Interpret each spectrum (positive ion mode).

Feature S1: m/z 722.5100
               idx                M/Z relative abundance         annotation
                 1           184.0388                 57        C11H6NO2+
                 2           359.2665                358
                 3           364.2471                999       C21H34NO4+
                 4           364.9329                 56
                 5           704.5633                171
Assignment: Tentative composition C41H73NO7P+. Estimated probability 0.64. Retention 39.7 min.

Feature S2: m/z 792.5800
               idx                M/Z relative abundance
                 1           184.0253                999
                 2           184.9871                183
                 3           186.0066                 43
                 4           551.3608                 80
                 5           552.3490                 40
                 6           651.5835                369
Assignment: Tentative composition C46H81NO7P+. What was isolated is the M+2 isotope of that ion. Retention 39.7 min.

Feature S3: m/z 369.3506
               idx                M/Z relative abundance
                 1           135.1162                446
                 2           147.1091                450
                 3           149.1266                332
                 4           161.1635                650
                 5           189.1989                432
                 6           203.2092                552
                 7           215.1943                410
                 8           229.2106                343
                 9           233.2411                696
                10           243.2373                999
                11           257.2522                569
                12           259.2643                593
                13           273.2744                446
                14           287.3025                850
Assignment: The ion is C27H45+. A better scan would help confirm this. Some main peaks are unassigned, so the spectrum may be mixed. Retention 40.0 min.

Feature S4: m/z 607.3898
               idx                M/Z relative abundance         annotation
                 1           383.1407                 35
                 2           439.2030                295       C26H32O4P+
                 3           495.2653                999       C30H40O4P+
                 4           551.3282                157 C34H48O4P+ (C4H8 lost)
Assignment: C38H56O4P+; most likely C38H55O4P as [M+H]+. No structure assigned. Class: Organic phosphoric acids and derivatives. Estimated probability 0.88. Retention 40.0 min.
Possible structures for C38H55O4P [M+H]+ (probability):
- 16% CC(C)(C)c1ccc(OP(=O)(Oc2ccc(C(C)(C)C)cc2C(C)(C)C)Oc2ccc(C(C)(C)C)cc2C(C)(C)C)cc1 (in silico)
- 4% (2-tert-butylphenyl) bis(2,4-ditert-butylphenyl) phosphate, CC(C)(C)c1ccc(OP(=O)(Oc2ccccc2C(C)(C)C)Oc2ccc(C(C)(C)C)cc2C(C)(C)C)c(C(C)(C)C)c1
- 80% not listed

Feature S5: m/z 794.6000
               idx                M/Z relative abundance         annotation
                 1           184.0360                999       C4H11NO5P+
                 2           185.0178                205
                 3           185.9950                 40
                 4           652.6323                 41
                 5           653.6177                192
                 6           735.5542                134     C43H78NO6P+•
Assignment: Tentative composition C46H85NO7P+. Retention 40.3 min.

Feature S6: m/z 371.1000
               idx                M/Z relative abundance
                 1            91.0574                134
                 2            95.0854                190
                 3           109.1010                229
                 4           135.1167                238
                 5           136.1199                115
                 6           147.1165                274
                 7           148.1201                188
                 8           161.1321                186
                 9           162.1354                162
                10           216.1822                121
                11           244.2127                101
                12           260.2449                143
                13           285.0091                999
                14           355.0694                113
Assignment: Reads as siloxane background ion. Estimated probability 0.95. Retention 40.7 min.

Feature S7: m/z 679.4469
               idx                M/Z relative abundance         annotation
                 1           184.0730                 71
                 2           399.1348                181       C22H24O5P+
                 3           455.1972                724       C26H32O5P+
                 4           511.2603                999       C30H40O5P+
                 5           567.3226                962       C34H48O5P+
                 6           623.3849                819 C38H56O5P+ (C4H8 lost)
                 7           679.4466                231        precursor
Assignment: C42H64O5P+; most likely C42H63O5P as [M+H]+. No structure assigned. Class: Organic phosphoric acids and derivatives. Estimated probability 0.81. Retention 40.8 min.

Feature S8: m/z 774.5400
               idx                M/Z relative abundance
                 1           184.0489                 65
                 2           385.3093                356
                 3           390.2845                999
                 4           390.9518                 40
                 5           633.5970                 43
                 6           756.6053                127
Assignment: Tentative composition C45H77NO7P+. A better scan would help confirm this. Retention 41.4 min.

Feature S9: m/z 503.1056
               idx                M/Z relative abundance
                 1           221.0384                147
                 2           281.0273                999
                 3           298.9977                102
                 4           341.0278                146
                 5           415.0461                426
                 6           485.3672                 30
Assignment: Reads as siloxane background ion. A better scan would help confirm this. Estimated probability 0.93. Retention 41.5 min.

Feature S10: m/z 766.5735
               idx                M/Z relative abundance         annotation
                 1           184.0288                999        C8H9O3P+•
                 2           526.4034                124      C30H57NO4P+
                 3           625.5944                606        C43H77O2+
Assignment: Tentative composition C44H81NO7P+. A better scan would help confirm this. Estimated probability 0.77. Retention 41.5 min.

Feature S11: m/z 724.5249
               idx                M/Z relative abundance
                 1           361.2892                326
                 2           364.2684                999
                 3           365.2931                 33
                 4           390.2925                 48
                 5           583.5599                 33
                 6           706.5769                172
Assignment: Tentative composition C41H75NO7P+. A better scan would help confirm this. Retention 41.8 min.

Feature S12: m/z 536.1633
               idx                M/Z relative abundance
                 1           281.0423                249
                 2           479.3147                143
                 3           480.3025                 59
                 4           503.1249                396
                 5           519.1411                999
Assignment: Reads as siloxane background ion. A better scan would help confirm this. Estimated probability 0.93. Retention 42.0 min.

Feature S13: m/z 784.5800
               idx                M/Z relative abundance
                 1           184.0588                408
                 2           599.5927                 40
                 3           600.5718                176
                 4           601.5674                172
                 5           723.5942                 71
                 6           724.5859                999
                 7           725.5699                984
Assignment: Tentative composition C44H83NO8P+. Retention 43.0 min.

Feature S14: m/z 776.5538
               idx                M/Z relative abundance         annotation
                 1           198.0732                 59
                 2           387.3309                420
                 3           390.2995                999       C24H40NO3+
                 4           635.6069                 78
                 5           758.6442                127
Assignment: The ion is C45H79NO7P+. Class: Glycerophospholipids. A better scan would help confirm this. Estimated probability 0.97. Retention 43.2 min.

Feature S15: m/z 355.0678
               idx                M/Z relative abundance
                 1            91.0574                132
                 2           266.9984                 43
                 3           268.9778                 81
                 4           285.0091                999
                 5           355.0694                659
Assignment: Reads as siloxane background ion. Estimated probability 0.95. Retention 43.4 min.

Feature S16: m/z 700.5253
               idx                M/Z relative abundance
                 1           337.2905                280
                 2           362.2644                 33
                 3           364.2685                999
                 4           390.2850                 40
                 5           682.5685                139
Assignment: Tentative composition C39H75NO7P+. Retention 43.6 min.

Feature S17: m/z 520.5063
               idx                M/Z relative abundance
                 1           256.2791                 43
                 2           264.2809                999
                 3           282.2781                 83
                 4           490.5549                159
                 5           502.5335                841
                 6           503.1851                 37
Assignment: The ion is C34H66NO2+. A better scan would help confirm this. Some main peaks are unassigned, so the spectrum may be mixed. Retention 43.9 min.

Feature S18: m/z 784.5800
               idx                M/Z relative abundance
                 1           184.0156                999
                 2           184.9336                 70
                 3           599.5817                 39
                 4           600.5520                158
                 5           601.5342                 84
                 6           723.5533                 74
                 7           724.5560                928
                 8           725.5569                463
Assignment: Tentative composition C44H83NO8P+. A better scan would help confirm this. Some main peaks are unassigned, so the spectrum may be mixed. Retention 44.1 min.

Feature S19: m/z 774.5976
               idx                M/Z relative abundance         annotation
                 1           184.0233                999         C7H6NO5+
                 2           184.8979                 44
                 3           198.0568                 66
                 4           385.2684                110
                 5           390.2715                313
                 6           730.5474                 52
                 7           731.5687                 81
                 8           756.6025                 39
Assignment: Tentative composition C43H85NO8P+. A better scan would help confirm this. Estimated probability 0.70. Retention 44.1 min.

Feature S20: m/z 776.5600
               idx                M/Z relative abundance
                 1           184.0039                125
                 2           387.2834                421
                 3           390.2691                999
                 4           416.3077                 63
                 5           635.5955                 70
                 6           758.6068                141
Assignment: Tentative composition C45H79NO7P+. A better scan would help confirm this. Estimated probability 0.71. Retention 44.2 min.

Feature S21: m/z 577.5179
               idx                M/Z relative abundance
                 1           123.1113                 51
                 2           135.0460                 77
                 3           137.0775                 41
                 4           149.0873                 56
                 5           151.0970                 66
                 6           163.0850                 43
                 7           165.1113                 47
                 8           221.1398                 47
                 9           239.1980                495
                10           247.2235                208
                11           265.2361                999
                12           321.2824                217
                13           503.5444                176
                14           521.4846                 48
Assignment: The ion is C37H69O4+. A better scan would help confirm this. Some main peaks are unassigned, so the spectrum may be mixed. Retention 44.5 min.

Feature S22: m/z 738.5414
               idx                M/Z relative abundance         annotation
                 1           361.2758                313        C26H35N+•
                 2           378.2694                999
                 3           378.9153                 44
                 4           597.5482                 32
                 5           720.5930                150
Assignment: Tentative composition C42H77NO7P+. Class: Glycerophospholipids. Estimated probability 0.83. Retention 44.6 min.

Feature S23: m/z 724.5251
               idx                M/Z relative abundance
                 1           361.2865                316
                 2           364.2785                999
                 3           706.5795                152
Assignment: Tentative composition C41H75NO7P+. A better scan would help confirm this. Retention 44.8 min.

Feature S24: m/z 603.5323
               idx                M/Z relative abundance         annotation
                 1           135.0658                 59         C5H11O4+
                 2           149.0797                 42
                 3           163.0923                 36
                 4           165.1088                 36
                 5           247.1982                194
                 6           265.2155                999        C17H29O2+
                 7           321.2424                222        C20H33O3+
                 8           529.5381                183
                 9           547.5258                 47
Assignment: Tentative composition C39H71O4+. A better scan would help confirm this. Estimated probability 0.76. Retention 44.8 min.

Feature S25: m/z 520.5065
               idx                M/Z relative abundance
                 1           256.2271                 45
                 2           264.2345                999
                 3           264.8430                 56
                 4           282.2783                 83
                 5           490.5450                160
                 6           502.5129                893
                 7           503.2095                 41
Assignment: The ion is C34H66NO2+. A better scan would help confirm this. Some main peaks are unassigned, so the spectrum may be mixed. Retention 44.9 min.

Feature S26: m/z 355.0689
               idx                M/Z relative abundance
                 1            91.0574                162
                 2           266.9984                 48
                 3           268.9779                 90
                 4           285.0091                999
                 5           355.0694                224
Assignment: Reads as siloxane background ion. Estimated probability 0.95. Retention 45.0 min.

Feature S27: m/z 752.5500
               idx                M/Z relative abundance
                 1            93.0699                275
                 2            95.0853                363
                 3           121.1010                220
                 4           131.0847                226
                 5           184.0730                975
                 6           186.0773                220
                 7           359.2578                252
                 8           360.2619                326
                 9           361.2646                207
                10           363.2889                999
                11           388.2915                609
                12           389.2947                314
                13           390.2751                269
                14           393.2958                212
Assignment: Tentative composition C43H77NO7P+. What was isolated is the M+2 isotope of that ion. Estimated probability 0.69. Retention 45.1 min.

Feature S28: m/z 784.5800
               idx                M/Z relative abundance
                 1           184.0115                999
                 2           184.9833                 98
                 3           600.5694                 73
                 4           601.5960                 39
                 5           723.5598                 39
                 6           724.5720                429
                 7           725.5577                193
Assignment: Tentative composition C44H83NO8P+. A better scan would help confirm this. Retention 45.2 min.

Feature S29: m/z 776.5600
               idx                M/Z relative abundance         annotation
                 1           184.0531                295
                 2           185.0229                 75
                 3           359.2785                 50
                 4           364.2811                188
                 5           387.3154                352
                 6           390.2983                999       C24H40NO3+
                 7           413.3303                 95
                 8           416.3309                 97         C30H42N+
                 9           418.3606                269
                10           591.6022                 77
                11           635.6025                 85
                12           758.6290                186
Assignment: The ion is C45H79NO7P+. Class: Glycerophospholipids. A better scan would help confirm this. Estimated probability 0.93. Retention 45.3 min.

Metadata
Organism or sample type: Homo sapiens
Acquired on: LTQ Orbitrap Velos
Preparation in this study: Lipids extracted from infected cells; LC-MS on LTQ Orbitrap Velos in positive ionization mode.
Sample: treatment: mock infection; time: 60 h post-infection; material: cells; strain: 2B4; method: lipidomics, positive ionization, LTQ Orbitrap Velos; dose: MOI 5
Project: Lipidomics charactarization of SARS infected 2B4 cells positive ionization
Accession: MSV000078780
